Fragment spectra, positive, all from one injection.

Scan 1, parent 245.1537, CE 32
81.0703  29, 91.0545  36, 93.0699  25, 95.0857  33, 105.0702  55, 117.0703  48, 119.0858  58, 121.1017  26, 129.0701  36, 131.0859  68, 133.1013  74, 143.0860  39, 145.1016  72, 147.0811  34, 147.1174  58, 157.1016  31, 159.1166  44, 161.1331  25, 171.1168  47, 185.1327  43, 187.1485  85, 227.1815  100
The ion is C16H21O2+. Estimated probability 1.00. The spectrum may be mixed. Observed at 10.0 min.
Peak formulas, by exact mass: 81.0703: C6H9+; 91.0545: C7H7+; 93.0699: C7H9+; 95.0857: C7H11+; 105.0702: C8H9+; 117.0703: C9H9+; 119.0858: C9H11+; 121.1017: C9H13+; 129.0701: C10H9+; 131.0859: C10H11+; 133.1013: C10H13+; 143.0860: C11H11+; 145.1016: C11H13+; 147.0811: C10H11O+ loss of C6H10O; 147.1174: C11H15+ loss of C5H6O2; 157.1016: C12H13+ loss of C4H8O2; 159.1166: C12H15+ loss of C4H6O2; 161.1331: C12H17+ loss of C4H4O2; 171.1168: C13H15+ loss of C3H6O2; 185.1327: C14H17+ loss of C2H4O2; 187.1485: C14H19+ loss of C2H2O2

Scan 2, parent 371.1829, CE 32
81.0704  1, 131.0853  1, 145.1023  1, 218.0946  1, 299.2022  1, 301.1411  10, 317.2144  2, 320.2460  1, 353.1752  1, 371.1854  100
Best ion formula, uncertain: C20H28NaO5+. Estimated probability 0.58. Observed at 9.9 min.
Peak formulas, by exact mass: 81.0704: C6H9+; 131.0853: C10H11+; 301.1411: C16H22NaO4+ loss of C4H6O; 371.1854: C20H28NaO5+ precursor

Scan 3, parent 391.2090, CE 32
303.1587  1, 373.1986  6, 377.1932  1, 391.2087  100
C20H32NaO6+; most likely C20H32O6 as [M+Na]+. No structure assigned. Estimated probability 0.76. Observed at 9.9 min.
Peak formulas, by exact mass: 303.1587: C18H23O4+ loss of C2H9NaO2; 373.1986: C20H30NaO5+ loss of H2O; 377.1932: C19H30NaO6+ loss of CH2; 391.2087: C20H32NaO6+ precursor

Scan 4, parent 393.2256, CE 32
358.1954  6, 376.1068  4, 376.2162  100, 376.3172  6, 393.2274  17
The ion is C20H34NaO6+. This scan alone may not settle the call. Some main peaks are unassigned, so the spectrum may be mixed. Observed at 9.9 min.

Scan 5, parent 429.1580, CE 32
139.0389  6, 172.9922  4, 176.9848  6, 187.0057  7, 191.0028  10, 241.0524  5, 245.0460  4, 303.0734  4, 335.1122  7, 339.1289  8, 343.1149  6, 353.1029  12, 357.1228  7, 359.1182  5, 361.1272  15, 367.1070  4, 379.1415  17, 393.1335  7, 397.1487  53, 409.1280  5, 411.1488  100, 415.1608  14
Mass differences fit H2O to 411.1488. Fragments with one fitting formula: 139.0389 C7H7O3+. Formula: undetermined. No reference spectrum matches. Observed at 9.9 min.

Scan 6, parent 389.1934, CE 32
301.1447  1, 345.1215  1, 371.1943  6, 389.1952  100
The ion is C20H30NaO6+. This scan alone may not settle the call. Observed at 10.0 min.

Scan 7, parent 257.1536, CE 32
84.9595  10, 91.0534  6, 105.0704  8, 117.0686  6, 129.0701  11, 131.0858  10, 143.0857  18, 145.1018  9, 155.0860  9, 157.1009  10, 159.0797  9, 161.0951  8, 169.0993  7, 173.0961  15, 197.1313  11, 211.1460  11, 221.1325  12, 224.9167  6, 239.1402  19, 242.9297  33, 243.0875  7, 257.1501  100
Mass differences fit 2 H2O to 221.1325. Fragments with one fitting formula: 157.1009 C12H13+, 155.0860 C12H11+, 145.1018 C11H13+, 143.0857 C11H11+, 131.0858 C10H11+, 129.0701 C10H9+, 105.0704 C8H9+. Formula: undetermined. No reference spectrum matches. Observed at 9.9 min.

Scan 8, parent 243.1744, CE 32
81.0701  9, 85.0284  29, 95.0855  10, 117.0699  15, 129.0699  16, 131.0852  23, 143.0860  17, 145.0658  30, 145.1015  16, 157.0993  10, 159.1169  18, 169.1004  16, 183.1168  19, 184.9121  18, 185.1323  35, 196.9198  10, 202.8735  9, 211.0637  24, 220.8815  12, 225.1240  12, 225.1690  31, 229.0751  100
Fragments with one fitting formula: 159.1169 C12H15+, 145.1015 C11H13+, 143.0860 C11H11+, 131.0852 C10H11+, 129.0699 C10H9+, 117.0699 C9H9+, 95.0855 C7H11+, 81.0701 C6H9+. Formula: undetermined. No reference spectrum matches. Observed at 9.9 min.

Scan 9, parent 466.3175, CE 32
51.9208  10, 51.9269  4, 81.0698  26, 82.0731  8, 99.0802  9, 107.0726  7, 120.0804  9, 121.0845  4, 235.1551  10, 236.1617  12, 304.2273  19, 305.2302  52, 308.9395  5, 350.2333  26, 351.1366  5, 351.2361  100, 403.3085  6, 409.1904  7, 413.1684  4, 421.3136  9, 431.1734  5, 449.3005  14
The ion is C26H44NO6+. This scan alone may not settle the call. Observed at 9.9 min.

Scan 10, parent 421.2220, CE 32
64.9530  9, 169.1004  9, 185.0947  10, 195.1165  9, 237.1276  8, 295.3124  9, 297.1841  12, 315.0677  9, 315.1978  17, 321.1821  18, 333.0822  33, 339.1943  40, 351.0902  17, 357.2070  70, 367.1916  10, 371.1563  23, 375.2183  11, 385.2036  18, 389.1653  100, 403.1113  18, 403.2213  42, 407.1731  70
Best ion formula, uncertain: C23H33O7+. This scan alone may not settle the call. Some main peaks are unassigned, so the spectrum may be mixed. Observed at 9.9 min.

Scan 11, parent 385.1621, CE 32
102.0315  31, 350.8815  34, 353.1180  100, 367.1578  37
Best ion formula, uncertain: C20H26NaO6+. This scan alone may not settle the call. Observed at 9.9 min.

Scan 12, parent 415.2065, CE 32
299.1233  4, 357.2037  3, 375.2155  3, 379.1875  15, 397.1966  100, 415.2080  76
Mass differences fit H2O to 397.1966. Formula: undetermined. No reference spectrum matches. Observed at 10.0 min.

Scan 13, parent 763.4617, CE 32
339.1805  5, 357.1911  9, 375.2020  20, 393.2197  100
The ion is C40H68NaO12+. This scan alone may not settle the call. Estimated probability 0.91. Observed at 9.9 min.
Candidates for C20H34O6 [2M+Na]+, with the chance of each: TXB2, CCCCCC(O)C=CC1OC(O)CC(O)C1CC=CCCCC(=O)O (30%); 19R-Hydroxy-PGE1, CC(O)CCCC(O)C=CC1C(O)CC(=O)C1CCCCCCC(=O)O (9%); other (61%)
Peak formulas, by exact mass: 339.1805: C18H27O6+; 357.1911: C18H29O7+; 375.2020: C18H31O8+

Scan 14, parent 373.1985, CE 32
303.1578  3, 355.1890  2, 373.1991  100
C20H30NaO5+; most likely C20H30O5 as [M+Na]+. No structure assigned. Class: Prenol lipids. Estimated probability 0.75. Observed at 9.9 min.
Candidates for C20H30O5 [M+Na]+, with the chance of each: C=CC1(C)CC(=O)C2(O)C(C)(O1)C(O)C=C1C(C)(C)CCC(O)C12C (18%); CC(C)=CCC(O)C1(O)C(O)=C(C(=O)C(C)C)C(=O)C1CC=C(C)C (11%); C=CC1(C)CC(=O)C2(O)C(C)(CC(=O)C3C(C)(C)CCC(O)C32C)O1 (in silico) (3%); other (68%)
Peak formulas, by exact mass: 303.1578: C16H24NaO4+ loss of C4H6O; 355.1890: C20H28NaO4+ loss of H2O; 373.1991: C20H30NaO5+ precursor

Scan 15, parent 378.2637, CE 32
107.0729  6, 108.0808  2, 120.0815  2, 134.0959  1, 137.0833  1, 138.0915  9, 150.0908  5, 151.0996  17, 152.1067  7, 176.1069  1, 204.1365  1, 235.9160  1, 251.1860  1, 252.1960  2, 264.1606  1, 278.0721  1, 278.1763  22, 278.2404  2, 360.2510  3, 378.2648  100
The ion is C22H36NO4+. Estimated probability 0.98. Observed at 9.9 min.
Peak formulas, by exact mass: 107.0729: C7H9N+•; 108.0808: C7H10N+; 120.0815: C8H10N+; 134.0959: C9H12N+; 138.0915: C8H12NO+; 150.0908: C9H12NO+; 151.0996: C9H13NO+•; 152.1067: C9H14NO+; 176.1069: C11H14NO+; 252.1960: C15H26NO2+; 264.1606: C15H22NO3+; 378.2648: C22H36NO4+ precursor

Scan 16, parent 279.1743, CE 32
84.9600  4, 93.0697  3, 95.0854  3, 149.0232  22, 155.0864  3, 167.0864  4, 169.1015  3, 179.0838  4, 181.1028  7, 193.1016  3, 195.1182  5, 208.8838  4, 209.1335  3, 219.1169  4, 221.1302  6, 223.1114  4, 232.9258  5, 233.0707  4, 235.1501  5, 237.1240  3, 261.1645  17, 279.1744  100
The ion is C20H23O+. This scan alone may not settle the call. Observed at 9.9 min.

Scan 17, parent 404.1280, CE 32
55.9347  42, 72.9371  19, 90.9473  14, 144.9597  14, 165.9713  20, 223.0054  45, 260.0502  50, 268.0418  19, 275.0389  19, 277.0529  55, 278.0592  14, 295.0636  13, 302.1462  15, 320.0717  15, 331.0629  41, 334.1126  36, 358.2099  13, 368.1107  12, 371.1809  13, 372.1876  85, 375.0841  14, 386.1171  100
Reads as iron adduct ion (FeC17H31NO4Cl+). Estimated probability 0.81. Observed at 9.9 min.

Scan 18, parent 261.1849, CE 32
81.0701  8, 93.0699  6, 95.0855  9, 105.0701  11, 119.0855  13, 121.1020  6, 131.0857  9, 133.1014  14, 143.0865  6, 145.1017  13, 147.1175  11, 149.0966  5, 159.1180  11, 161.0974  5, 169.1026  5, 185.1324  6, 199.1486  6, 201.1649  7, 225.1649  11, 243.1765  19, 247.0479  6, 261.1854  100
The ion is C17H25O2+. Estimated probability 0.99. Observed at 9.9 min.
Peak formulas, by exact mass: 81.0701: C6H9+; 93.0699: C7H9+; 95.0855: C7H11+; 105.0701: C8H9+; 119.0855: C9H11+; 121.1020: C9H13+; 131.0857: C10H11+; 133.1014: C10H13+; 143.0865: C11H11+; 145.1017: C11H13+; 147.1175: C11H15+; 149.0966: C10H13O+; 159.1180: C12H15+; 185.1324: C14H17+ loss of C3H8O2; 199.1486: C15H19+ loss of C2H6O2; 201.1649: C15H21+ loss of C2H4O2; 225.1649: C17H21+ loss of 2 H2O; 261.1854: C17H25O2+ precursor

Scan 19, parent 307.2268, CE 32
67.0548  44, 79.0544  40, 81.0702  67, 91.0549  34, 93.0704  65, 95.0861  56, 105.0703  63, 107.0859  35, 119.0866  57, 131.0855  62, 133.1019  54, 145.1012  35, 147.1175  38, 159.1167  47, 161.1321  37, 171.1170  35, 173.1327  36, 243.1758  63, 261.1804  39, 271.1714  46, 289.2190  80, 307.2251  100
The ion is C19H31O3+. Estimated probability 1.00. Observed at 9.9 min.
Peak formulas, by exact mass: 67.0548: C5H7+; 79.0544: C6H7+; 81.0702: C6H9+; 91.0549: C7H7+; 93.0704: C7H9+; 95.0861: C7H11+; 105.0703: C8H9+; 107.0859: C8H11+; 119.0866: C9H11+; 131.0855: C10H11+; 133.1019: C10H13+; 145.1012: C11H13+; 147.1175: C11H15+; 159.1167: C12H15+; 161.1321: C12H17+; 173.1327: C13H17+; 307.2251: C19H31O3+ precursor

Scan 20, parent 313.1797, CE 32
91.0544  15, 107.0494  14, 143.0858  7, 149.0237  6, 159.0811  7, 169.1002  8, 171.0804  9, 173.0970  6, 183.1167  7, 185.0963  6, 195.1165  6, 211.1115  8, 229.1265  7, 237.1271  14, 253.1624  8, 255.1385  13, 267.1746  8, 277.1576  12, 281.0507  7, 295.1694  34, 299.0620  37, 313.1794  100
Mass differences fit H2O to 295.1694, 2 H2O to 277.1576, CH2O2 to 267.1746. Fragments with one fitting formula: 143.0858 C11H11+, 107.0494 C7H7O+, 91.0544 C7H7+. Formula: undetermined. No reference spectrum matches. Observed at 10.0 min.

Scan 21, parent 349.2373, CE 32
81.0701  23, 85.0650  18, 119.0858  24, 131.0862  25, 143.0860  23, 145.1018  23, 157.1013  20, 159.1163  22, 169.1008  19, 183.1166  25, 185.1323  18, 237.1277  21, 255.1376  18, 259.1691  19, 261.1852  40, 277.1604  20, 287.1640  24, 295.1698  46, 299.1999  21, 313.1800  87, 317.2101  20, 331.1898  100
Best ion formula, uncertain: C21H33O4+. Estimated probability 0.76. The spectrum may be mixed. Observed at 9.9 min.
Peak formulas, by exact mass: 81.0701: C6H9+; 85.0650: C5H9O+; 119.0858: C9H11+; 131.0862: C10H11+; 143.0860: C11H11+; 145.1018: C11H13+; 157.1013: C12H13+; 159.1163: C12H15+; 169.1008: C13H13+; 183.1166: C14H15+; 185.1323: C14H17+; 259.1691: C17H23O2+ loss of C4H10O2; 261.1852: C17H25O2+ loss of C4H8O2; 287.1640: C18H23O3+ loss of C3H10O; 299.1999: C20H27O2+ loss of CH6O2

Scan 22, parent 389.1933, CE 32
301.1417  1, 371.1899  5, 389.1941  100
The ion is C20H30NaO6+. This scan alone may not settle the call. Observed at 9.9 min.

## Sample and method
Instrument: Thermo Q Exactive HF-X Orbitrap
Run type: pooled QC
Sample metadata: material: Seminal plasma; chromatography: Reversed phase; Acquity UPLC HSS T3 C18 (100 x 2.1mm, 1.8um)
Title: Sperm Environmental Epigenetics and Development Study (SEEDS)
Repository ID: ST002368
